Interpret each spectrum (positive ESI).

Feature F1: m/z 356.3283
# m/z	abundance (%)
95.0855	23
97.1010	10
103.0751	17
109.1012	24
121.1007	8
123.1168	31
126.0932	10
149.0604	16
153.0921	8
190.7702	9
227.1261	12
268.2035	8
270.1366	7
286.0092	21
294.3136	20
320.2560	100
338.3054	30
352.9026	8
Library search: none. Formula: undetermined. Fragments with one fitting formula: 123.1168 C9H15+, 121.1007 C9H13+, 109.1012 C8H13+, 97.1010 C7H13+, 95.0855 C7H11+. It comes off at 17.2 min.

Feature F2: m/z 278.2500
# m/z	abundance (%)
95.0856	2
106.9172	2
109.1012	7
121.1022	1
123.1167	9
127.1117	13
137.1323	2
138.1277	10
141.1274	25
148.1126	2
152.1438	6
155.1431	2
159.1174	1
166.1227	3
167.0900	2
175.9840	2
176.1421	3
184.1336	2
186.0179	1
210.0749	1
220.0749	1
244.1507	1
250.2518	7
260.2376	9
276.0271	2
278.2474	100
Best ion formula, uncertain: C18H32NO+. It comes off at 18.2 min.
Assigned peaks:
95.0856: C7H11+
109.1012: C8H13+
121.1022: C9H13+
123.1167: C9H15+
127.1117: C8H15O+
137.1323: C10H17+
138.1277: C9H16N+
141.1274: C9H17O+
148.1126: C10H14N+
152.1438: C10H18N+
155.1431: C10H19O+
166.1227: C10H16NO+
250.2518: C17H32N+ (loss of CO)
260.2376: C18H30N+ (loss of H2O)
278.2474: C18H32NO+ precursor

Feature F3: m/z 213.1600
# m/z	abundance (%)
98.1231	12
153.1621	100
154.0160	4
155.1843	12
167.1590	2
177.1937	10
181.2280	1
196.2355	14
Composition C11H21N2O2+; not identified further. A better scan would help confirm this. Much of the strong signal is not assigned to this ion. It comes off at 18.0 min.

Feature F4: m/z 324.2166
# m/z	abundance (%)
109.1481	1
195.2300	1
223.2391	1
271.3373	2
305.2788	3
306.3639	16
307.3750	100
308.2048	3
Best ion formula, uncertain: C18H30NO4+. A better scan would help confirm this. Much of the strong signal is not assigned to this ion. It comes off at 17.6 min.

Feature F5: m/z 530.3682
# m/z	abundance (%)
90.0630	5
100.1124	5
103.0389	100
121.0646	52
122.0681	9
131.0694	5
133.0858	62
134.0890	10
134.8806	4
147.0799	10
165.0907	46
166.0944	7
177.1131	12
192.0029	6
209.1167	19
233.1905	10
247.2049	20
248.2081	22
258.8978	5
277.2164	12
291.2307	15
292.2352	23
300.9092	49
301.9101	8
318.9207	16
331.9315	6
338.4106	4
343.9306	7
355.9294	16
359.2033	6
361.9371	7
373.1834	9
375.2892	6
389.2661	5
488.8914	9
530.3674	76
Best ion formula, uncertain: C28H52NO8+. It comes off at 17.3 min.
Assigned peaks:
103.0389: C4H7O3+
121.0646: C8H9O+
131.0694: C6H11O3+
147.0799: C10H11O+
165.0907: C10H13O2+
209.1167: C12H17O3+
233.1905: C16H25O+
247.2049: C17H27O+
277.2164: C18H29O2+
291.2307: C19H31O2+
373.1834: C18H29O8+
530.3674: C28H52NO8+ precursor

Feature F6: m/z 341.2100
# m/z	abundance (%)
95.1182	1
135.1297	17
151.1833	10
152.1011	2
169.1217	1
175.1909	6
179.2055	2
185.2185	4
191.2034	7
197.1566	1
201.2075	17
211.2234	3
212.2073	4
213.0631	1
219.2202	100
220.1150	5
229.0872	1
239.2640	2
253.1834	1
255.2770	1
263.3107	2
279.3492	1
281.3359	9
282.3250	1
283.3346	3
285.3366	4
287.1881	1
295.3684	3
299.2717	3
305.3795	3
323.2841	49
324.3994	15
Composition C22H29O3+; not identified further. A better scan would help confirm this. Much of the strong signal is not assigned to this ion. It comes off at 18.4 min.

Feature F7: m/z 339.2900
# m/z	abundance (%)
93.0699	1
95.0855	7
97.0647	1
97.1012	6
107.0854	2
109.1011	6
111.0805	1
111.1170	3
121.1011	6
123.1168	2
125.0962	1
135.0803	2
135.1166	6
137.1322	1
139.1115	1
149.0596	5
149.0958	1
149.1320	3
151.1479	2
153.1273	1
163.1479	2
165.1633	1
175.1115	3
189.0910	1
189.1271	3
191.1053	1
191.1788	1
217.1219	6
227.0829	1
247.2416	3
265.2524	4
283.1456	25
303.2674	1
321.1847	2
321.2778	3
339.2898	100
Best ion formula, uncertain: C21H39O3+. It comes off at 18.0 min.
Assigned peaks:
93.0699: C7H9+
95.0855: C7H11+
97.0647: C6H9O+
97.1012: C7H13+
107.0854: C8H11+
109.1011: C8H13+
111.1170: C8H15+
121.1011: C9H13+
123.1168: C9H15+
125.0962: C8H13O+
135.0803: C9H11O+
135.1166: C10H15+
137.1322: C10H17+
139.1115: C9H15O+
149.0958: C10H13O+
149.1320: C11H17+
151.1479: C11H19+
153.1273: C10H17O+
163.1479: C12H19+
165.1633: C12H21+
175.1115: C12H15O+
247.2416: C18H31+ (loss of C3H8O3)
265.2524: C18H33O+ (loss of C3H6O2)
321.2778: C21H37O2+ (loss of H2O)
339.2898: C21H39O3+ precursor

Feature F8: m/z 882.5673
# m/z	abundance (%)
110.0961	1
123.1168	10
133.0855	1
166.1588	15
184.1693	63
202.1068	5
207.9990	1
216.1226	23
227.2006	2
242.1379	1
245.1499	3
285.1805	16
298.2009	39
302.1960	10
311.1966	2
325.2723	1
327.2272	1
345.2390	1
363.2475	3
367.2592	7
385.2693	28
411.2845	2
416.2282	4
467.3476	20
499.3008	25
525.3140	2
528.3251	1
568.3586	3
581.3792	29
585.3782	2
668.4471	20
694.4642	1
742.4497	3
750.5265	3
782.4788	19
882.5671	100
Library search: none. Formula: undetermined. Fragments with one fitting formula: 166.1588 C11H20N+, 123.1168 C9H15+. It comes off at 17.2 min.

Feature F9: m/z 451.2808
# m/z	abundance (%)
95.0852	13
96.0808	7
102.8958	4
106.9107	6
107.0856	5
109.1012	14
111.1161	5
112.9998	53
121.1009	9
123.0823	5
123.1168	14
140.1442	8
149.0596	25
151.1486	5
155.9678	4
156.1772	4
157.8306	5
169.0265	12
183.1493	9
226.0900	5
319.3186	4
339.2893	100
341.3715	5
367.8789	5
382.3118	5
Likely formula C22H43O7P ([M+H]+, ion C22H44O7P+). Class: Glycerophospholipids. It comes off at 18.5 min.
Assigned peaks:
95.0852: C7H11+
107.0856: C8H11+
109.1012: C8H13+
111.1161: C8H15+
112.9998: CH6O4P+
121.1009: C9H13+
123.1168: C9H15+
149.0596: C9H9O2+
151.1486: C11H19+
169.0265: C4H10O5P+
339.2893: C21H39O3+
Structure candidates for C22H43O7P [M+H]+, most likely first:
37% CCCCCCCCC=CCCCCCCCC(=O)OCC(O)COP(=O)(O)OC
13% CCCCCCCCC=CCCCCCCCC(=O)OC(CO)COP(=O)(O)OC
50% none of these

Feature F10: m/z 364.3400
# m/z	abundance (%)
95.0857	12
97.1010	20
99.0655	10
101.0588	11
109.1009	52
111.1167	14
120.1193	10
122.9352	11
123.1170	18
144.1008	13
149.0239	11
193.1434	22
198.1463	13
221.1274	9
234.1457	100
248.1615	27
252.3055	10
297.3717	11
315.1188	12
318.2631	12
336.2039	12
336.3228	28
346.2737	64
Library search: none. Formula: undetermined. Fragments with one fitting formula: 123.1170 C9H15+, 111.1167 C8H15+, 109.1009 C8H13+, 99.0655 C3H7N4+, 97.1010 C7H13+, 95.0857 C7H11+. It comes off at 18.1 min.

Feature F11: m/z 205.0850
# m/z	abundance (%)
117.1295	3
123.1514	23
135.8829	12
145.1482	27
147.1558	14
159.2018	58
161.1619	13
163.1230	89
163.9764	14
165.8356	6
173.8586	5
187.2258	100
Best ion formula, uncertain: C12H13O3+. A better scan would help confirm this. Much of the strong signal is not assigned to this ion. It comes off at 17.8 min.

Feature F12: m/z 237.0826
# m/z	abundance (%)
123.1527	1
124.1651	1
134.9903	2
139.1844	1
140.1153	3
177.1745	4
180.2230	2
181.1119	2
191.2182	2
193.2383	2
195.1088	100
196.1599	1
Reads as calcium adduct ion (CaC8H21O3S+). A better scan would help confirm this. It comes off at 17.3 min.

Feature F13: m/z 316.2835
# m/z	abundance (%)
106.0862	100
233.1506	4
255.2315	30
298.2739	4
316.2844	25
Likely N,N-bis(2-hydroxyethyl)tetradecanamide, CCCCCCCCCCCCCC(=O)N(CCO)CCO or a close isomer (C18H37NO3, [M+H]+). Class: Fatty Acyls. It comes off at 17.8 min.
Assigned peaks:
106.0862: C4H12NO2+
255.2315: C16H31O2+ (loss of C2H7NO)
316.2844: C18H38NO3+ precursor
Structure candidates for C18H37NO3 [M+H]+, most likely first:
73% N,N-bis(2-hydroxyethyl)tetradecanamide, CCCCCCCCCCCCCC(=O)N(CCO)CCO
27% none of these

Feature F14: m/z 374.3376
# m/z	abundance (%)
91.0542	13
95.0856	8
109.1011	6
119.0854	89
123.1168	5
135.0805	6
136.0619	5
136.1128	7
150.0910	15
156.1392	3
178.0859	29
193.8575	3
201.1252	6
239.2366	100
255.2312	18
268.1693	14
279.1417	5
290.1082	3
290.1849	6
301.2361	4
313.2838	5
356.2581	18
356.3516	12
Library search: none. Formula: undetermined. Fragments with one fitting formula: 136.1128 C9H14N+, 123.1168 C9H15+, 119.0854 C9H11+, 109.1011 C8H13+, 95.0856 C7H11+, 91.0542 C7H7+. It comes off at 17.8 min.

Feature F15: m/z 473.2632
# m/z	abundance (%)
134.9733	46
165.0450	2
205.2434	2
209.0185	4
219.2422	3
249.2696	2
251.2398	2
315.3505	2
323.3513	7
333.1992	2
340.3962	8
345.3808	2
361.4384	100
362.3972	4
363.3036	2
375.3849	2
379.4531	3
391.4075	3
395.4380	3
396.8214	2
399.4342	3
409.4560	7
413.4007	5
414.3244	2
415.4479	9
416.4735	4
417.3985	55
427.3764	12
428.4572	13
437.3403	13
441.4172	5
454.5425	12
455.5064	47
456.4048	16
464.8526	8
Composition C22H43NaO7P+; not identified further. A better scan would help confirm this. Much of the strong signal is not assigned to this ion. It comes off at 17.4 min.

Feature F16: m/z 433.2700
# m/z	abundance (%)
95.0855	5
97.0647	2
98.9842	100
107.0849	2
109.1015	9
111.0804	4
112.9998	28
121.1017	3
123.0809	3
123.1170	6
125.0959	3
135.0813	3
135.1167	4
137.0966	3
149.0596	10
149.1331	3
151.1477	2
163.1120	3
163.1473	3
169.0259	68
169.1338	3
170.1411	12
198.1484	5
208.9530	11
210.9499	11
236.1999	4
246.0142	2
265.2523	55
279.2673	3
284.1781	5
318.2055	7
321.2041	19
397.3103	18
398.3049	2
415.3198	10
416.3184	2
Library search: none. Formula: undetermined. Fragments with one fitting formula: 123.1170 C9H15+, 109.1015 C8H13+, 95.0855 C7H11+. It comes off at 17.9 min.

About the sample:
Source: Homo sapiens
Instrument: LTQ Orbitrap Velos
Method: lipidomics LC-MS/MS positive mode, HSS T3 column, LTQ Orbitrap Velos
Time: 0 h
Material: primary human airway epithelial cells
Treatment: mock infection
Data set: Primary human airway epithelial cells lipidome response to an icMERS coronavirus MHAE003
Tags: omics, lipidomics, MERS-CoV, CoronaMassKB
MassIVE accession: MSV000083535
